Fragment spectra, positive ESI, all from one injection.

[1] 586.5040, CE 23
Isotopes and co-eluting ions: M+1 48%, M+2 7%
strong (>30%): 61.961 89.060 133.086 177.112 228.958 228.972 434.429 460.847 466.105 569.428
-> Best ion formula, uncertain: C34H68NO6+. This scan alone may not settle the call. Some main peaks are unassigned, so the spectrum may be mixed. Retention 6.6 min.

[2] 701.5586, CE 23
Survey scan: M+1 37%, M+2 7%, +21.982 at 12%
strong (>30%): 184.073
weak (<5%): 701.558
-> Ion C39H78N2O6P+, likely [M+H]+ of C39H77N2O6P; structure open. Class: Sphingolipids. (p = 0.84). Retention 6.6 min.
Peak formulas, by exact mass: 701.558 precursor | 184.073 C5H15NO4P+

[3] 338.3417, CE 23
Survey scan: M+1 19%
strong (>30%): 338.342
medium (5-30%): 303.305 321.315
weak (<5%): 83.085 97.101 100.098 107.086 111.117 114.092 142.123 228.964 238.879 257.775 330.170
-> Tentatively the lipid FA 22:1 amide (C22H43NO, [M+H]+). (p = 0.67). Retention 6.6 min.
Peak formulas, by exact mass: 338.342 precursor | 321.315 C22H41O+ (NH3 lost) | 303.305 C22H39+ (H2O + NH3 lost) | 142.123 C8H16NO+ (C14H28 lost) | 114.092 C6H12NO+ | 111.117 C8H15+ | 107.086 C8H11+ | 97.101 C7H13+ | 83.085 C6H11+

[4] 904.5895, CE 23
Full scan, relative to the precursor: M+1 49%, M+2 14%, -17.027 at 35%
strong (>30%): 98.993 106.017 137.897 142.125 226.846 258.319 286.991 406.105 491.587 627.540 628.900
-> Best ion formula, uncertain: C47H87NO13P+. Retention 6.6 min.

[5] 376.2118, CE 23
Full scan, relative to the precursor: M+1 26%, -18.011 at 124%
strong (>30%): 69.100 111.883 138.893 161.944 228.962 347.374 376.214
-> Best ion formula, uncertain: C21H30NO5+. Another ion of the same compound would help confirm this. Some main peaks are unassigned, so the spectrum may be mixed. Retention 6.6 min.

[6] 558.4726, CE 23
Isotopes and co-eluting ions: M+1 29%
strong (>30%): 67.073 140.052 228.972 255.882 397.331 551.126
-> Ion formula C32H64NO6+; adduct and structure open. This scan alone may not settle the call. Some main peaks are unassigned, so the spectrum may be mixed. Retention 6.6 min.

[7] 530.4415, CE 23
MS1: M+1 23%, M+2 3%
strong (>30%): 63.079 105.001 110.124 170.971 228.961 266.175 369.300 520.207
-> Best ion formula, uncertain: C30H60NO6+. This scan alone may not settle the call. Some main peaks are unassigned, so the spectrum may be mixed. Retention 6.7 min.

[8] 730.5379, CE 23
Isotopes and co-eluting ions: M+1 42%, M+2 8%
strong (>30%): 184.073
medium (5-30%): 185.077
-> Ion C40H77NO8P+, likely [M+H]+ of C40H76NO8P; structure open. Class: Glycerophospholipids. (p = 0.91). Retention 6.7 min.
Peak formulas, by exact mass: 184.073 C5H15NO4P+

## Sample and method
Species: Homo sapiens
Instrument: Thermo Orbitrap Exploris 240
Treatment: mock infection
Time: 48 hours post infection
Material: cultured fibroblast cells
Strain: HFF-hTERT fibroblasts
Sample metadata: sample source: Primary human fibroblast cells (HFF); infection status: Uninfected
Study: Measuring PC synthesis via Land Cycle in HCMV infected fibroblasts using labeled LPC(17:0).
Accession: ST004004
